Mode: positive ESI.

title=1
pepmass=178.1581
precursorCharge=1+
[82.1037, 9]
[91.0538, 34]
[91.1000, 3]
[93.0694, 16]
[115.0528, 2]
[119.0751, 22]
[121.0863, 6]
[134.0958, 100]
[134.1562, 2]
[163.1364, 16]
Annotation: The ion is C12H20N+. A better scan would help confirm this. It comes off at 18.2 min.
Peak assignments: m/z 91.0538 C7H7+ loss of C5H13N; m/z 93.0694 C7H9+ loss of C5H11N; m/z 134.0958 C9H12N+ loss of C3H8

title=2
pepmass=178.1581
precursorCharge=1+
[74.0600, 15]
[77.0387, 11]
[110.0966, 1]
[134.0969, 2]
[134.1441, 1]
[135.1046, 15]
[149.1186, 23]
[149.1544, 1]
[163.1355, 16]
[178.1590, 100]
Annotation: Likely formula C12H19N ([M+H]+, ion C12H20N+). A better scan would help confirm this. It comes off at 18.2 min.
Peak assignments: m/z 77.0387 C6H5+; m/z 110.0966 C7H12N+ loss of C5H8; m/z 134.0969 C9H12N+ loss of C3H8; m/z 135.1046 C9H13N+•; m/z 149.1186 C10H15N+•; m/z 163.1355 C11H17N+•; m/z 178.1590 C12H20N+ (precursor)

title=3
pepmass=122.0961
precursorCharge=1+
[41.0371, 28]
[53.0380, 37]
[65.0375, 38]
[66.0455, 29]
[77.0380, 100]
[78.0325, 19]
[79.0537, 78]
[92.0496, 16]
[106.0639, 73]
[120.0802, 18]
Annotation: Likely formula C8H11N ([M+H]+, ion C8H12N+). Class: Pyridines and derivatives. A better scan would help confirm this. It comes off at 18.2 min.
Structure candidates for C8H11N [M+H]+, most likely first: 2,4,6-Trimethylpyridine, Cc1cc(C)nc(C)c1 (13%); 2,3,6-trimethylpyridine, Cc1ccc(C)c(C)n1 (4%); other (83%)
Peak assignments: m/z 53.0380 C4H5+ loss of C4H7N; m/z 65.0375 C5H5+ loss of C3H7N; m/z 77.0380 C6H5+ loss of C2H7N; m/z 79.0537 C6H7+ loss of C2H5N; m/z 92.0496 C6H6N+ loss of C2H6; m/z 106.0639 C7H8N+ loss of CH4

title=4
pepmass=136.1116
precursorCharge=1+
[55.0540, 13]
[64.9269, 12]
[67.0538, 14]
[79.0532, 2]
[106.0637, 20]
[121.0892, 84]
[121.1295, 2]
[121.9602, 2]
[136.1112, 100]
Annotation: The ion is C9H14N+. A better scan would help confirm this. It comes off at 18.3 min.
Peak assignments: m/z 55.0540 C4H7+ loss of C5H7N; m/z 67.0538 C5H7+ loss of C4H7N; m/z 121.0892 C8H11N+•; m/z 136.1112 C9H14N+ (precursor)

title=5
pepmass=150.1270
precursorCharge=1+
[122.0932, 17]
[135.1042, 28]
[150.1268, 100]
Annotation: Ion formula probably C10H16N+. A better scan would help confirm this. It comes off at 18.3 min.
Peak assignments: m/z 135.1042 C9H13N+•; m/z 150.1268 C10H16N+ (precursor)

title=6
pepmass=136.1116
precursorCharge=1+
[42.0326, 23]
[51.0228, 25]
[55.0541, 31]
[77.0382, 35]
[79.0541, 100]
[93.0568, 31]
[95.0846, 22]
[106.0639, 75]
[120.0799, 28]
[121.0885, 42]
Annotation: The ion is C9H14N+. A better scan would help confirm this. It comes off at 18.3 min.
Peak assignments: m/z 51.0228 C4H3+ loss of C5H11N; m/z 55.0541 C4H7+ loss of C5H7N; m/z 77.0382 C6H5+ loss of C3H9N; m/z 79.0541 C6H7+ loss of C3H7N; m/z 93.0568 C6H7N+•; m/z 95.0846 C7H11+ loss of C2H3N; m/z 106.0639 C7H8N+ loss of C2H6; m/z 120.0799 C8H10N+ loss of CH4; m/z 121.0885 C8H11N+•

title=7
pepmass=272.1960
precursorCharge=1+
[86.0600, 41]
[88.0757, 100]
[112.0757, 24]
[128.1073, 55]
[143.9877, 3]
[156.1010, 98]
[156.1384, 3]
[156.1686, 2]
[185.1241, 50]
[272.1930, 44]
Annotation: Tentative formulas, best first: C13H26N3O3+ (score 0.81, explains 80%). If right, neutral C13H25N3O3, [M+H]+. If C13H26N3O3+: fragment formulas: 156.1010 C8H14NO2+, 128.1073 C7H14NO+, 112.0757 C6H10NO+, 88.0757 C4H10NO+, 86.0600 C4H8NO+. It comes off at 18.3 min.

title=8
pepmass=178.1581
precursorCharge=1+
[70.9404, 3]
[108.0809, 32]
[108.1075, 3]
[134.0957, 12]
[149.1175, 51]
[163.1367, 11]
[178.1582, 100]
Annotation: Ion formula probably C12H20N+. A better scan would help confirm this. It comes off at 18.4 min.

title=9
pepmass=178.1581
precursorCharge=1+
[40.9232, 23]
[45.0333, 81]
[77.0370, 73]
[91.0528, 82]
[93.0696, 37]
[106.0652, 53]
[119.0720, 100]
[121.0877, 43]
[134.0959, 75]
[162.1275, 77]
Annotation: The ion is C12H20N+. A better scan would help confirm this. It comes off at 18.4 min.

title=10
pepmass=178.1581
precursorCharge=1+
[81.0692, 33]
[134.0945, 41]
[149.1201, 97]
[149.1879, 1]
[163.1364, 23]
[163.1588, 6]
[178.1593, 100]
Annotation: Likely formula C12H19N ([M+H]+, ion C12H20N+). It comes off at 18.4 min.
Structure candidates for C12H19N [M+H]+, most likely first: N,N,4-triethylaniline, CCc1ccc(N(CC)CC)cc1 (6%); 4-methyl-2,6-dipropylpyridine, CCCc1cc(C)cc(CCC)n1 (4%); other (90%)
Peak assignments: m/z 81.0692 C6H9+ loss of C6H11N; m/z 149.1201 C10H15N+•; m/z 178.1593 C12H20N+ (precursor)

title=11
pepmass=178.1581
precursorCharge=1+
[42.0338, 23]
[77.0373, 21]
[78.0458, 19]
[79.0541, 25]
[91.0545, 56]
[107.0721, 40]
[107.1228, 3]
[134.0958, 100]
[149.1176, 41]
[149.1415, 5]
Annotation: Likely formula C12H19N ([M+H]+, ion C12H20N+). It comes off at 18.4 min.
Peak assignments: m/z 42.0338 C2H4N+; m/z 78.0458 C6H6+•; m/z 79.0541 C6H7+ loss of C6H13N; m/z 91.0545 C7H7+ loss of C5H13N; m/z 107.0721 C7H9N+•; m/z 134.0958 C9H12N+ loss of C3H8

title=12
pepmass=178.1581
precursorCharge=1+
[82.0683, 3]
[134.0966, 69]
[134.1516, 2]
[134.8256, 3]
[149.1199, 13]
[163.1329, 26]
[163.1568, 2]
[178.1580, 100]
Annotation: Likely formula C12H19N ([M+H]+, ion C12H20N+). It comes off at 18.5 min.
Peak assignments: m/z 134.0966 C9H12N+ loss of C3H8; m/z 149.1199 C10H15N+•; m/z 178.1580 C12H20N+ (precursor)

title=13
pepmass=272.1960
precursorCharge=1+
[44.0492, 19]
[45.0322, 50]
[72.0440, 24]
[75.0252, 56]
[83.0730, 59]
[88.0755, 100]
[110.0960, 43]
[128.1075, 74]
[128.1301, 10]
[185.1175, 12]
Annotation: Small ions: 110.0960 C7H12N+, 88.0755 C4H10NO+, 72.0440 C3H6NO+, 44.0492 C2H6N+. It comes off at 18.5 min.

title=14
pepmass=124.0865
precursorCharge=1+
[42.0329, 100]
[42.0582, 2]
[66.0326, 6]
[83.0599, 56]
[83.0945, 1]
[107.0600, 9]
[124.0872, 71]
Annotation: The ion is C6H10N3+. A better scan would help confirm this. It comes off at 18.6 min.
Peak assignments: m/z 42.0329 C2H4N+ loss of C4H6N2; m/z 83.0599 C4H7N2+ loss of C2H3N; m/z 107.0600 C6H7N2+ loss of NH3; m/z 124.0872 C6H10N3+ (precursor)

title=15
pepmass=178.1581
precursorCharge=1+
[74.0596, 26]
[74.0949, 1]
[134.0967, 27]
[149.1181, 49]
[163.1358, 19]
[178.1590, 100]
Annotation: The ion is C12H20N+. A better scan would help confirm this. It comes off at 18.6 min.

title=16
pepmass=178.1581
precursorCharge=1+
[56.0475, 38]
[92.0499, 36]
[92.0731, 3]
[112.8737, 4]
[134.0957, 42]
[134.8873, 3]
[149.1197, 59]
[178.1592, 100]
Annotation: Likely formula C12H19N ([M+H]+, ion C12H20N+). A better scan would help confirm this. It comes off at 18.7 min.
Peak assignments: m/z 92.0499 C6H6N+ loss of C6H14; m/z 134.0957 C9H12N+ loss of C3H8; m/z 149.1197 C10H15N+•; m/z 178.1592 C12H20N+ (precursor)

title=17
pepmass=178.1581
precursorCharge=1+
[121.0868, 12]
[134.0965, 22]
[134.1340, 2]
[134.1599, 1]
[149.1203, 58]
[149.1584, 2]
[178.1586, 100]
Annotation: Likely formula C12H19N ([M+H]+, ion C12H20N+). A better scan would help confirm this. It comes off at 18.7 min.
Peak assignments: m/z 134.0965 C9H12N+ loss of C3H8; m/z 149.1203 C10H15N+•; m/z 178.1586 C12H20N+ (precursor)

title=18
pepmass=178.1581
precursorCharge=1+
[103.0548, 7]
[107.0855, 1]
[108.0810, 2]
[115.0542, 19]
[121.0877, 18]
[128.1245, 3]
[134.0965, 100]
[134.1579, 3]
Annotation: Likely formula C12H19N ([M+H]+, ion C12H20N+). It comes off at 18.7 min.
Peak assignments: m/z 121.0877 C8H11N+•; m/z 134.0965 C9H12N+ loss of C3H8

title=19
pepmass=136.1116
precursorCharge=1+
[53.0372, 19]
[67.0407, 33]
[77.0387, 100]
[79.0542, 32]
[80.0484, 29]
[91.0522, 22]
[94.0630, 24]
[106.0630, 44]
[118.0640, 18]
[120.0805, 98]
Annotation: The ion is C9H14N+. A better scan would help confirm this. It comes off at 18.8 min.
Peak assignments: m/z 77.0387 C6H5+ loss of C3H9N; m/z 79.0542 C6H7+ loss of C3H7N; m/z 80.0484 C5H6N+ loss of C4H8; m/z 120.0805 C8H10N+ loss of CH4

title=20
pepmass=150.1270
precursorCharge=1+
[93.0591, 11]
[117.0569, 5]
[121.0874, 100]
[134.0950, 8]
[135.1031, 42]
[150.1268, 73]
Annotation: The ion is C10H16N+. A better scan would help confirm this. It comes off at 18.8 min.
Peak assignments: m/z 121.0874 C8H11N+•; m/z 135.1031 C9H13N+•; m/z 150.1268 C10H16N+ (precursor)

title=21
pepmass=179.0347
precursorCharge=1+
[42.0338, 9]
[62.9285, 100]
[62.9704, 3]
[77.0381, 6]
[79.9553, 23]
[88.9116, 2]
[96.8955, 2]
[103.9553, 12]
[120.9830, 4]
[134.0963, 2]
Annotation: Likely inorganic or metal-containing ion. It comes off at 18.9 min.

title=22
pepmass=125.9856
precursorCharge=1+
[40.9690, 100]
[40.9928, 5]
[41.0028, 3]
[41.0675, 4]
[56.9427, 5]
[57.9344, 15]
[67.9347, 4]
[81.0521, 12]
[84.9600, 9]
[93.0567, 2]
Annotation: Likely inorganic or metal-containing ion. It comes off at 18.9 min.

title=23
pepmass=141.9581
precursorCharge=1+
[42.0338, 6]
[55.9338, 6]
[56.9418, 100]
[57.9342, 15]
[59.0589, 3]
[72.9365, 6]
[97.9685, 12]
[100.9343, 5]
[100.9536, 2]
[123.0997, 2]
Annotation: Likely inorganic or metal-containing ion. It comes off at 18.9 min.

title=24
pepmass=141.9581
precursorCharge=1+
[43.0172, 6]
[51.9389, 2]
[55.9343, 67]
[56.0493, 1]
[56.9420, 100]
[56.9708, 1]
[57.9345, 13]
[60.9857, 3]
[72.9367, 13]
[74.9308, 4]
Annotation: Likely inorganic or metal-containing ion. It comes off at 18.9 min.

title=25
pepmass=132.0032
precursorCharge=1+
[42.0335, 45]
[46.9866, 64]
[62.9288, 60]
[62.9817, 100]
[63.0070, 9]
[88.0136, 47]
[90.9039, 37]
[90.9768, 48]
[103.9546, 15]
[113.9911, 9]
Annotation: Likely inorganic or metal-containing ion. It comes off at 18.9 min.

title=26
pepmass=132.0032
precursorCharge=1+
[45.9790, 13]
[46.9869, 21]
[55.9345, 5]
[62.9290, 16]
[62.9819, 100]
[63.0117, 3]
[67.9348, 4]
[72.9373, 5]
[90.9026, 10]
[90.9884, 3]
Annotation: Likely inorganic or metal-containing ion. It comes off at 18.9 min.

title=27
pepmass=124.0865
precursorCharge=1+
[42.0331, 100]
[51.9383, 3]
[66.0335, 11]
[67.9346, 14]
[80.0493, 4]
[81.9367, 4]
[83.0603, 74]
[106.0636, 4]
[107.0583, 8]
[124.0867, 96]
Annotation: The ion is C6H10N3+. A better scan would help confirm this. It comes off at 18.9 min.
Peak assignments: m/z 42.0331 C2H4N+ loss of C4H6N2; m/z 66.0335 C4H4N+ loss of C2H6N2; m/z 83.0603 C4H7N2+ loss of C2H3N; m/z 124.0867 C6H10N3+ (precursor)

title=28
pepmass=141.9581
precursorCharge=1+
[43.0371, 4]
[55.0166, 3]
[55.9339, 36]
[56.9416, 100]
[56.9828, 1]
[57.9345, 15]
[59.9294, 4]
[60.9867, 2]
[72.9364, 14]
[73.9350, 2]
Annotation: Likely inorganic or metal-containing ion. It comes off at 18.9 min.

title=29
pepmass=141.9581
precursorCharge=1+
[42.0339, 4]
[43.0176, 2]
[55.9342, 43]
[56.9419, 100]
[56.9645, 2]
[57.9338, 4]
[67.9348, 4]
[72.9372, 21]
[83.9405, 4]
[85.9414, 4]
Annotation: Likely inorganic or metal-containing ion. It comes off at 18.9 min.

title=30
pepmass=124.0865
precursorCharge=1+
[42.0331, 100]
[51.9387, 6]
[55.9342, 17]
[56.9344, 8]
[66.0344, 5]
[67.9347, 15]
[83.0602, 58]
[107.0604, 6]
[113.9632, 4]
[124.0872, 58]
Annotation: The ion is C6H10N3+. A better scan would help confirm this. It comes off at 18.9 min.
Peak assignments: m/z 42.0331 C2H4N+ loss of C4H6N2; m/z 66.0344 C4H4N+ loss of C2H6N2; m/z 83.0602 C4H7N2+ loss of C2H3N; m/z 107.0604 C6H7N2+ loss of NH3; m/z 124.0872 C6H10N3+ (precursor)

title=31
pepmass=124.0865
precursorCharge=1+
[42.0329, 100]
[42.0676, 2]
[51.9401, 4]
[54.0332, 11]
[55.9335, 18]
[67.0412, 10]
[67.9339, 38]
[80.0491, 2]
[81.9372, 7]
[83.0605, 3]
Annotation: Likely formula C6H9N3 ([M+H]+, ion C6H10N3+). A better scan would help confirm this. It comes off at 18.9 min.
Structure candidates for C6H9N3 [M+H]+, most likely first: 2,4,6-trimethyl-1,3,5-triazine, Cc1nc(C)nc(C)n1 (31%); 2,5-dimethylpyrimidin-4-amine, Cc1ncc(C)c(N)n1 (6%); 3,3'-Iminobispropanenitrile, N#CCCNCCC#N (6%); other (57%)
Peak assignments: m/z 42.0329 C2H4N+ loss of C4H6N2; m/z 54.0332 C3H4N+ loss of C3H6N2

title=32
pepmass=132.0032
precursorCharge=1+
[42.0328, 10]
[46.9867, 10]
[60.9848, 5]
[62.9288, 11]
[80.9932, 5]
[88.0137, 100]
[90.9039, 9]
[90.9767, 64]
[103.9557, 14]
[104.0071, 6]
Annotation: Likely inorganic or metal-containing ion. A better scan would help confirm this. It comes off at 18.9 min.

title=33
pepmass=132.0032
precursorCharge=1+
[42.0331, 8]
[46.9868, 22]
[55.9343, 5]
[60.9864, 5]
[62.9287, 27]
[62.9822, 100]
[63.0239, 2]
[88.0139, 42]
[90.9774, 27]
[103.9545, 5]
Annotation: Likely inorganic or metal-containing ion. It comes off at 18.9 min.

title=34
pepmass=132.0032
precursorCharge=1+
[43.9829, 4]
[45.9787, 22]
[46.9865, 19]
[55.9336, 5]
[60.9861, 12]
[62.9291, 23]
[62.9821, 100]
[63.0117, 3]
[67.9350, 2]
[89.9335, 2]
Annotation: Likely inorganic or metal-containing ion. It comes off at 18.9 min.

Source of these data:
Source: Aspergillus section Flavi
Acquired on: Agilent Quadrupole Time-of-Flight LC/MS
Preparation in this study: Three-point inoculation on CYA, 7 days at 25 C in the dark; plugs extracted with isopropanol:ethyl acetate (1:3) with 1% formic acid, sonicated, dried, redissolved in methanol; Agilent QTOF LC-MS/MS, positive ESI.
Medium: Czapek yeast agar (CYA)
Time: 7 days
Extract: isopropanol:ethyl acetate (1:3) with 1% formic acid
Material: agar culture plugs
Dataset: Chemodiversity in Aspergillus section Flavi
